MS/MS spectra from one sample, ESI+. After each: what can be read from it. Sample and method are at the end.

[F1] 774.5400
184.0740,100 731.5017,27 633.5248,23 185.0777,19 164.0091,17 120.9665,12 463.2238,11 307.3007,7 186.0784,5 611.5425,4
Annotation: Tentative composition C43H78NNaO7P+. Likely class: Glycerophospholipids. This scan alone may not settle the call. (p = 0.69). It comes off at 21.9 min.
Fragment ions: 164.0091 = C2H8NNaO4P+ | 307.3007 = C21H39O+ | 463.2238 = C23H37NaO6P+ | 731.5017 = C41H73NaO7P+ (loss of C2H5N)

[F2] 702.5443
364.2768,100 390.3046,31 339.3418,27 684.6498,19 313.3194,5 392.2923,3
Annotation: Ion C39H77NO7P+, likely [M+H]+ of C39H76NO7P; structure open. Likely class: Glycerophospholipids. (p = 0.74). It comes off at 21.7 min.

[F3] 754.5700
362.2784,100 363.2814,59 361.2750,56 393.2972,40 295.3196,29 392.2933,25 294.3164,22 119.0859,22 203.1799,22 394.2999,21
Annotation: Low-mass fragments fit 119.0859 C9H11+. It comes off at 21.9 min.

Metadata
Mass spectrometer: LTQ Velos ETD
Sample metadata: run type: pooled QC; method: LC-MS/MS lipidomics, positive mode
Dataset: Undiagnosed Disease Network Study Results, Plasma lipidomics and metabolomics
